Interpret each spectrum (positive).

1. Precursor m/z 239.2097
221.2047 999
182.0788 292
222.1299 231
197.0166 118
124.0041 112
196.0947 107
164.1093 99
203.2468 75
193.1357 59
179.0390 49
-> Ion formula C14H27N2O+; adduct and structure open. A better scan would help confirm this. Much of the strong signal is not assigned to this ion. Eluted at 9.7 min.

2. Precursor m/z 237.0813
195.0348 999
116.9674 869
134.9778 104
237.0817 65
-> Reads as calcium adduct ion (CaC8H21O3S+). Eluted at 9.9 min.

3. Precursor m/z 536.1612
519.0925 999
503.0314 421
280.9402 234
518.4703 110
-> Likely siloxane background ion. A better scan would help confirm this. Eluted at 10.0 min.

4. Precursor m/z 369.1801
313.1180 999 C17H17N2O4+
327.0761 186
257.0555 135 C13H9N2O4+
149.0441 97
299.0597 56
369.1758 46 C21H25N2O4+ (precursor)
-> Best ion formula, uncertain: C21H25N2O4+. Eluted at 10.0 min.

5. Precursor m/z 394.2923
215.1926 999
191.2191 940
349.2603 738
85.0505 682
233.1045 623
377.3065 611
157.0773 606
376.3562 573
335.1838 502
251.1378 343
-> Best ion formula, uncertain: C23H40NO4+. Much of the strong signal is not assigned to this ion. Eluted at 10.2 min.

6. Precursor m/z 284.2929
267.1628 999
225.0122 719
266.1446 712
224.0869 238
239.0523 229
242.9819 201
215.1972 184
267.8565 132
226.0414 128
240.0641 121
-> Best ion formula, uncertain: C18H38NO+. Much of the strong signal is not assigned to this ion. Eluted at 10.2 min.

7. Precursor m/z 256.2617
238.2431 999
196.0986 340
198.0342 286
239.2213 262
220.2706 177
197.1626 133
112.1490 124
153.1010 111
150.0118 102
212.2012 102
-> Best ion formula, uncertain: C16H34NO+. Much of the strong signal is not assigned to this ion. Eluted at 10.3 min.

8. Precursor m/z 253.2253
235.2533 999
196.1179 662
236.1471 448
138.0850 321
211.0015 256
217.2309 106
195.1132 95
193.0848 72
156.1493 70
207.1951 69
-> Ion formula C15H29N2O+; adduct and structure open. A better scan would help confirm this. Much of the strong signal is not assigned to this ion. Eluted at 10.4 min.

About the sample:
Sample origin: Mus musculus
Strain: C57BL/6J
Method: LC-MS/MS lipidomics, HSS T3 column, Velos Orbitrap, positive mode
Material: lung
Project: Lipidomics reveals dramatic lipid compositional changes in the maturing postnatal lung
